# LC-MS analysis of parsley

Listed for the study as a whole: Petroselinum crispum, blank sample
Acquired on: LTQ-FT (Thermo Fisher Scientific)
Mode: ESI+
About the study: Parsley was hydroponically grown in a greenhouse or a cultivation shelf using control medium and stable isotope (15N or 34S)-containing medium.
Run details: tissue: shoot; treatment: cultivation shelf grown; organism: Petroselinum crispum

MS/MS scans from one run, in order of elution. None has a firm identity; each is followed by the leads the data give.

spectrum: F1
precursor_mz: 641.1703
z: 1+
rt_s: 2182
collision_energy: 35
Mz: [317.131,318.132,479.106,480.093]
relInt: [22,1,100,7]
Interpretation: Composition C28H33O17+; not identified further. A better scan would help confirm this.

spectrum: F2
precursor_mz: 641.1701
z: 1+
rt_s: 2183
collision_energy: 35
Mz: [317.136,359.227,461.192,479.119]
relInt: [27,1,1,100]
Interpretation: Composition C28H33O17+; not identified further. A better scan would help confirm this. Estimated probability 0.90.
Possible structures for C28H33O17 [M]+ (probability): Petunidin 3,5-O-diglucoside, COc1cc(-c2[o+]c3cc(O)cc(OC4OC(CO)C(O)C(O)C4O)c3cc2OC2OC(CO)C(O)C(O)C2O)cc(O)c1O: 24% | COc1cc(-c2[o+]c3cc(OC4OC(CO)C(O)C(O)C4O)cc(O)c3cc2OC2OC(CO)C(O)C(O)C2O)cc(O)c1O: 3% | other: 73%

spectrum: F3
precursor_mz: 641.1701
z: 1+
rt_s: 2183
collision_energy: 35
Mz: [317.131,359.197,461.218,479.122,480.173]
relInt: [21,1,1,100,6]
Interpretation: Composition C28H33O17+; not identified further. A better scan would help confirm this.

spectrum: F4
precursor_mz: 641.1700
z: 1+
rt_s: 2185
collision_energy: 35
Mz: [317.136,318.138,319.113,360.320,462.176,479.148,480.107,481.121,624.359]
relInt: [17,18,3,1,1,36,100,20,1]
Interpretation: Ion formula probably C28H33O17+. A better scan would help confirm this. Estimated probability 0.70.
Possible structures for C28H33O17 [M]+ (probability): Petunidin 3,5-O-diglucoside, COc1cc(-c2[o+]c3cc(O)cc(OC4OC(CO)C(O)C(O)C4O)c3cc2OC2OC(CO)C(O)C(O)C2O)cc(O)c1O: 18% | COc1cc(-c2[o+]c3cc(OC4OC(CO)C(O)C(O)C4O)cc(O)c3cc2OC2OC(CO)C(O)C(O)C2O)cc(O)c1O: 3% | other: 79%

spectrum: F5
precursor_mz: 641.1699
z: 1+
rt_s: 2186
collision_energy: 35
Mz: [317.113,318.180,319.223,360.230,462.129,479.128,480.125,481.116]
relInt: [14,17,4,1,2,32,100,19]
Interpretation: Composition C28H33O17+; not identified further. A better scan would help confirm this. Estimated probability 0.90.
Possible structures for C28H33O17 [M]+ (probability): Petunidin 3,5-O-diglucoside, COc1cc(-c2[o+]c3cc(O)cc(OC4OC(CO)C(O)C(O)C4O)c3cc2OC2OC(CO)C(O)C(O)C2O)cc(O)c1O: 24% | COc1cc(-c2[o+]c3cc(OC4OC(CO)C(O)C(O)C4O)cc(O)c3cc2OC2OC(CO)C(O)C(O)C2O)cc(O)c1O: 3% | other: 73%

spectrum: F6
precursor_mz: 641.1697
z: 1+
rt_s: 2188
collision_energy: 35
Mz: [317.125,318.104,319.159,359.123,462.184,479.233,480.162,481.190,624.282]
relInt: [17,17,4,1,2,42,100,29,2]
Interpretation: Ion formula probably C28H33O17+. A better scan would help confirm this. Estimated probability 0.75.

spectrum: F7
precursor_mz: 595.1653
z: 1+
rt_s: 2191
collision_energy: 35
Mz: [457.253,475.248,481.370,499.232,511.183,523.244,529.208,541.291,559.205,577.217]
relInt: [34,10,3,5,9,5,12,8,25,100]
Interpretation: Ion formula probably C27H31O15+. Much of the strong signal is not assigned to this ion.

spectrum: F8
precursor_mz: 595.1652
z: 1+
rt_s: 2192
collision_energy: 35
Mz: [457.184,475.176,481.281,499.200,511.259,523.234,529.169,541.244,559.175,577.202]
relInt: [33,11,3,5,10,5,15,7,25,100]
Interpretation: Ion formula probably C27H31O15+. Much of the strong signal is not assigned to this ion.

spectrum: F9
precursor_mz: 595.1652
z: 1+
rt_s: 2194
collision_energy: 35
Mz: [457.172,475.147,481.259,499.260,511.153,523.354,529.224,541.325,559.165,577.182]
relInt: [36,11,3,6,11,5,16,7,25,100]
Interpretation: Ion formula probably C27H31O15+. A better scan would help confirm this. Much of the strong signal is not assigned to this ion.

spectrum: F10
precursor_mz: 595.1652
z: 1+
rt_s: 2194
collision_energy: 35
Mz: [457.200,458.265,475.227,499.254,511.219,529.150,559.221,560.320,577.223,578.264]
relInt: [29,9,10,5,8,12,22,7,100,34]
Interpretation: Ion formula probably C27H31O15+. A better scan would help confirm this. Much of the strong signal is not assigned to this ion.

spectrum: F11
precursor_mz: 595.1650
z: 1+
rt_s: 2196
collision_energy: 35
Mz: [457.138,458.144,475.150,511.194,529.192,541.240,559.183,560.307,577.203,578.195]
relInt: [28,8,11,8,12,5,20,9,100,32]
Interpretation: Ion formula probably C27H31O15+. A better scan would help confirm this. Much of the strong signal is not assigned to this ion.

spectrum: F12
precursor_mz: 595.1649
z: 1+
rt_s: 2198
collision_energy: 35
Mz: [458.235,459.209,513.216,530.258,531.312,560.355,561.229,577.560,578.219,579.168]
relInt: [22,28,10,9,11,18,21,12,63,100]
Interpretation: Ion formula probably C27H31O15+. Much of the strong signal is not assigned to this ion.

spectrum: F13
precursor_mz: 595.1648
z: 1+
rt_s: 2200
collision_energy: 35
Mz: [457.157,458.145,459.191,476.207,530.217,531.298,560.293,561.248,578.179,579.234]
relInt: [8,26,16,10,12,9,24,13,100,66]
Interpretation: Ion formula probably C27H31O15+. A better scan would help confirm this. Much of the strong signal is not assigned to this ion.

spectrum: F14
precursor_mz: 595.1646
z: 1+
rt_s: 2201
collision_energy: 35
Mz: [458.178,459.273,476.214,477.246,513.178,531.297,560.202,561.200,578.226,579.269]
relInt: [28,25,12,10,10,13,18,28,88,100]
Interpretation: Ion formula probably C27H31O15+. Much of the strong signal is not assigned to this ion.

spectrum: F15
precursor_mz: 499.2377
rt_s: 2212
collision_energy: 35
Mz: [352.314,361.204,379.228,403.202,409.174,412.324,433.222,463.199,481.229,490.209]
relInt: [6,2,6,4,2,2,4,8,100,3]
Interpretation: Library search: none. Tentative formulas, best first: C26H35N4O4S+ (59% of fragment height). Neutral losses: H2O to 481.229.

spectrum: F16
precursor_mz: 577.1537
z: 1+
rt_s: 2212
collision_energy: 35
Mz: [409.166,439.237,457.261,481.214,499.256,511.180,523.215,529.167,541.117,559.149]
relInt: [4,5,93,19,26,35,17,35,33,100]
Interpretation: Ion formula probably C27H29O14+. This ion alone may not settle the call. Much of the strong signal is not assigned to this ion.

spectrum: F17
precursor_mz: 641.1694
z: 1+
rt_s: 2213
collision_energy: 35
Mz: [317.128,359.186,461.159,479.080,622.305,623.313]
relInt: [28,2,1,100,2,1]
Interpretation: Ion formula probably C28H33O17+. A better scan would help confirm this. Estimated probability 0.85.
Possible structures (probability): Petunidin 3,5-O-diglucoside, COc1cc(-c2[o+]c3cc(O)cc(OC4OC(CO)C(O)C(O)C4O)c3cc2OC2OC(CO)C(O)C(O)C2O)cc(O)c1O as [M]+: 7% | COc1cc(-c2oc3cc(O)cc(O)c3c(=O)c2OC2OC(CO)C(O)C(O)C2O)ccc1OC1OC(O)C(O)C(O)C1CO as [M+H]+: 4% | other: 89%

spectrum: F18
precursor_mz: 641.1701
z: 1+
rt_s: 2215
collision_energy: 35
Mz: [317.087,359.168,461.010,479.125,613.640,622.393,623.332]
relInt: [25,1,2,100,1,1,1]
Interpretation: Ion formula probably C28H33O17+.

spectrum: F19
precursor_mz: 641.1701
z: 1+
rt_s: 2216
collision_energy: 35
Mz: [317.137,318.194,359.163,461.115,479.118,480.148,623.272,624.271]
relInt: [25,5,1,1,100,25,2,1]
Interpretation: Ion formula probably C28H33O17+. Estimated probability 0.69.
Possible structures for C28H33O17 [M]+ (probability): Petunidin 3,5-O-diglucoside, COc1cc(-c2[o+]c3cc(O)cc(OC4OC(CO)C(O)C(O)C4O)c3cc2OC2OC(CO)C(O)C(O)C2O)cc(O)c1O: 15% | other: 85%

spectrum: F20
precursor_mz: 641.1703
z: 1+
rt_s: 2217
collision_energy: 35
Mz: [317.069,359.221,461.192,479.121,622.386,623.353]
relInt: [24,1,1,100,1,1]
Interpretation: Ion formula probably C28H33O17+.

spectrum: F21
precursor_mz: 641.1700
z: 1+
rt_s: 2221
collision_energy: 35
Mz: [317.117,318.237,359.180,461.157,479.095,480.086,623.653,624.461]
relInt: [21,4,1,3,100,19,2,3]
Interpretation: Ion formula probably C28H33O17+. A better scan would help confirm this.

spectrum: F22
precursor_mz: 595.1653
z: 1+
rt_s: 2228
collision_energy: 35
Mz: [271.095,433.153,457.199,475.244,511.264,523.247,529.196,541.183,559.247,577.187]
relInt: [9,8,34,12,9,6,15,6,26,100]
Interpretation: Ion formula probably C27H31O15+. A better scan would help confirm this. Much of the strong signal is not assigned to this ion.

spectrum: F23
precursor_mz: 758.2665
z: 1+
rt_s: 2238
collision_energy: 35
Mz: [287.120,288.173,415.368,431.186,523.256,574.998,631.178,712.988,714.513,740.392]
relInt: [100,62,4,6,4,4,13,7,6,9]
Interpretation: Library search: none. Tentative formulas, best first: C29H50N3O16P2+ (66% of fragment height).

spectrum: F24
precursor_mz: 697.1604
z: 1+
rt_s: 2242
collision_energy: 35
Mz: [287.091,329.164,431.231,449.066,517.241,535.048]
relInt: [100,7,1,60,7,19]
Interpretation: Likely formula C30H32O19 ([M+H]+, ion C30H33O19+). A better scan would help confirm this. Estimated probability 0.87.
Possible structures for C30H32O19 [M+H]+ (probability): Kaempferol 3-(6''-malonylglucoside)-7-glucoside, O=C(O)CC(=O)OCC1OC(Oc2c(-c3ccc(O)cc3)oc3cc(OC4OC(CO)C(O)C(O)C4O)cc(O)c3c2=O)C(O)C(O)C1O: 10% | O=C(O)CC(=O)OCC1OC(Oc2c(-c3ccc(OC4OC(CO)C(O)C(O)C4O)cc3)oc3cc(O)cc(O)c3c2=O)C(O)C(O)C1O (in silico): 6% | other: 84%

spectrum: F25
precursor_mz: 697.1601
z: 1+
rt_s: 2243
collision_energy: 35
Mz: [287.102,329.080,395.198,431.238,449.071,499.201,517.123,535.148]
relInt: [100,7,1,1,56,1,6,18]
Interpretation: Composition C30H33O19+; not identified further. A better scan would help confirm this. Much of the strong signal is not assigned to this ion.

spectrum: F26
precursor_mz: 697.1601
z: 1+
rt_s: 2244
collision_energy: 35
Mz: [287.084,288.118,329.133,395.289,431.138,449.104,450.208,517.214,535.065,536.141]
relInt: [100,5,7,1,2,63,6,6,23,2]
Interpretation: Composition C30H33O19+; not identified further. A better scan would help confirm this.

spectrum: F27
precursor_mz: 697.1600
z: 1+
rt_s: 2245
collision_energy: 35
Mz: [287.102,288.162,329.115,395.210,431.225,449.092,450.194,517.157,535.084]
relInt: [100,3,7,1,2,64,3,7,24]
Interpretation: Composition C30H33O19+; not identified further. A better scan would help confirm this. Much of the strong signal is not assigned to this ion.

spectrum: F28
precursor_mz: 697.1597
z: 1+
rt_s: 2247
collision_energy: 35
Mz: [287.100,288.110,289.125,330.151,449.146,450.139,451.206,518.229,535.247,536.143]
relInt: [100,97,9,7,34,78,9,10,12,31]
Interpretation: Ion formula probably C30H33O19+. A better scan would help confirm this.

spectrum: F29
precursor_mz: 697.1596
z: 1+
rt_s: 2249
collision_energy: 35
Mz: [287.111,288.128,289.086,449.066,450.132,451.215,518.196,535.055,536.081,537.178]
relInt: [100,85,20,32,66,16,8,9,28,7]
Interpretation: Ion formula probably C30H33O19+. A better scan would help confirm this.

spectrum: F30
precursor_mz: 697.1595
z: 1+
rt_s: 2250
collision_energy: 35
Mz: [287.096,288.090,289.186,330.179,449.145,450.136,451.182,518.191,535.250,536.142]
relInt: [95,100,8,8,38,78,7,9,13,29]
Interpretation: Ion formula probably C30H33O19+. A better scan would help confirm this.

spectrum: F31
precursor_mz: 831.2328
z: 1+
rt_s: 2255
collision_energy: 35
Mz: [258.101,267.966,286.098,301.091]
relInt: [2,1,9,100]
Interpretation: Ion formula probably C39H43O20+. A better scan would help confirm this. Estimated probability 0.70.
Possible structures for C39H43O20 [M]+ (probability): Alatanin 2, COc1cc(-c2[o+]c3cc(O)cc(O)c3cc2OC2OC(COC3OC(CO)C(O)C(O)C3O)C(OC(=O)C=Cc3cc(OC)c(O)c(OC)c3)C(O)C2O)ccc1O: 17% | other: 83%

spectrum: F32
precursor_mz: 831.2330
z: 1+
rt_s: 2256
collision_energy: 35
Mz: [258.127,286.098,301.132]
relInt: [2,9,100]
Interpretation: Ion formula probably C39H43O20+. A better scan would help confirm this. Much of the strong signal is not assigned to this ion.

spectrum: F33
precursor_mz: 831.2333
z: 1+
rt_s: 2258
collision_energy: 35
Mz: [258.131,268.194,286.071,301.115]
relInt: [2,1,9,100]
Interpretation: Ion formula probably C39H43O20+. A better scan would help confirm this.

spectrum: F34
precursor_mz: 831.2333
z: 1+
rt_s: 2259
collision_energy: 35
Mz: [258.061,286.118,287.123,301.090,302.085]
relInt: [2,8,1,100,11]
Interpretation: Ion formula probably C39H43O20+. A better scan would help confirm this.
